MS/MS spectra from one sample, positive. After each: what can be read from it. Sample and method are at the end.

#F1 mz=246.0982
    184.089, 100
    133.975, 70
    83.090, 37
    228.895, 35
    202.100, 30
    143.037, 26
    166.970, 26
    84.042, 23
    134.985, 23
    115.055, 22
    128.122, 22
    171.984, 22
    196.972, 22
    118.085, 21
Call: Mass differences fit C6H10O5 to 84.042. Fragments with one fitting formula: 118.085 C5H12NO2+. Observed at 13.0 min.

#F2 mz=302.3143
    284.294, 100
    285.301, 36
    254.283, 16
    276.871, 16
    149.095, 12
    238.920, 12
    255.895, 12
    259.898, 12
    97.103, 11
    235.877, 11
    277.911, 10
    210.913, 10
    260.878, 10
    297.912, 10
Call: Fragments with one fitting formula: 97.103 C7H13+. Observed at 13.0 min.

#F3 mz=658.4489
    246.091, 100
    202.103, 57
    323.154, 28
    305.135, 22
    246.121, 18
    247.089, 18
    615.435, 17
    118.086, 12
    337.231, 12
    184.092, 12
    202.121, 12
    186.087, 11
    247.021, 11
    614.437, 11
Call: Mass differences fit HNCO to 615.435. Fragments with one fitting formula: 118.086 C5H12NO2+. Observed at 13.4 min.

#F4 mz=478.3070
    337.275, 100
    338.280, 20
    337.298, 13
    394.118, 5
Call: Ranked ion formulas (unconfirmed): C23H44NO9+ (70% of fragment height). Observed at 13.4 min.

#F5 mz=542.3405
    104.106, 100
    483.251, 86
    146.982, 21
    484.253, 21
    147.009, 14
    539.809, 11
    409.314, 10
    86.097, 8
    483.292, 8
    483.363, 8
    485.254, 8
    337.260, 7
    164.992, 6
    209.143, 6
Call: Fragments with one fitting formula: 104.106 C5H14NO+, 86.097 C5H12N+. Commonly read as 104.106 (choline), though other structures fit. Observed at 13.6 min.

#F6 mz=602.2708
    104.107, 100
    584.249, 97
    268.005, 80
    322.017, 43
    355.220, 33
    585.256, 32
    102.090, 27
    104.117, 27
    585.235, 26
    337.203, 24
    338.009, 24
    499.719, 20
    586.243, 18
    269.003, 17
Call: Fragments with one fitting formula: 104.117 C4H14N3+, 104.107 C5H14NO+. Commonly read as 104.107 (choline), though other structures fit. Observed at 13.6 min.

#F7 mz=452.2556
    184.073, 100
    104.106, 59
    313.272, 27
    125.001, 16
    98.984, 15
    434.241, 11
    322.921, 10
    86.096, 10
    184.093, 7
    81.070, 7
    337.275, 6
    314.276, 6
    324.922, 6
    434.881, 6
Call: Mass differences fit H2O to 434.241. Fragments with one fitting formula: 104.106 C5H14NO+, 86.096 C5H12N+. Commonly read as 104.106 (choline), though other structures fit. Observed at 13.6 min.

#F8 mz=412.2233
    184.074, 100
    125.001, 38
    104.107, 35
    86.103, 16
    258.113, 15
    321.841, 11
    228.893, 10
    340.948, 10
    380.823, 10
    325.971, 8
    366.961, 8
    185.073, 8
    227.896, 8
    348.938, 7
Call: Fragments with one fitting formula: 104.107 C5H14NO+. Commonly read as 104.107 (choline), though other structures fit. Observed at 13.6 min.

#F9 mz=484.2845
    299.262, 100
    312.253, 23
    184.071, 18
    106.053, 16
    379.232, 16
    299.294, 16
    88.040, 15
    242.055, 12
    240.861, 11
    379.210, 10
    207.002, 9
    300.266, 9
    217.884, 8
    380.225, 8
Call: Ranked ion formulas (unconfirmed): C27H38N3O5+ (72% of fragment height). Fragments with one fitting formula: 88.040 C3H6NO2+. Observed at 13.8 min.

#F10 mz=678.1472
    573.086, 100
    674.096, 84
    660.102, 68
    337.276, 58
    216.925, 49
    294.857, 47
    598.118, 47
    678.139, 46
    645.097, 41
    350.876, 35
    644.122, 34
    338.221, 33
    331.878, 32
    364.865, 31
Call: Not annotated. Observed at 14.0 min.

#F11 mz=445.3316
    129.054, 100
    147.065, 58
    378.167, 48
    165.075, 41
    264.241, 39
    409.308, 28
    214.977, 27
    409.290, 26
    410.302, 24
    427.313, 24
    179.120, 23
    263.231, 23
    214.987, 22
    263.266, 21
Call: Mass differences fit 2 H2O to 409.308. Observed at 14.2 min.

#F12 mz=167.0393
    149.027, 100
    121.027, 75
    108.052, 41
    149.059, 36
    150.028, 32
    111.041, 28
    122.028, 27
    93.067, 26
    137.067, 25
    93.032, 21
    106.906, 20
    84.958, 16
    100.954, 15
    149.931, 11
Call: Tentative composition C5H11O4S+. Another ion of the same compound would help confirm this. Much of the strong signal is not assigned to this ion. Observed at 14.4 min.

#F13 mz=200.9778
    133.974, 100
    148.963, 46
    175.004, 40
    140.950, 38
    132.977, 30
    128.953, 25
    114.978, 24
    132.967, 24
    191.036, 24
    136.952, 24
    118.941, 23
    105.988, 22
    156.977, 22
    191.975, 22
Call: No annotation. Observed at 14.5 min.

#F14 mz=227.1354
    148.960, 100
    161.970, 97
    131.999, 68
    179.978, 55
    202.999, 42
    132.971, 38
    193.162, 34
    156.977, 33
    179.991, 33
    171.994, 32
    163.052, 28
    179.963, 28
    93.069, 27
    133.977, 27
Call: No confident match or formula. Observed at 14.6 min.

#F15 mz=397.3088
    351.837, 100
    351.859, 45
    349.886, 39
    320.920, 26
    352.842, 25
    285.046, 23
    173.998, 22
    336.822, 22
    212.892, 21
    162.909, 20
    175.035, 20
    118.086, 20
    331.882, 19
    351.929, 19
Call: Fragments with one fitting formula: 118.086 C5H12NO2+. Observed at 14.7 min.
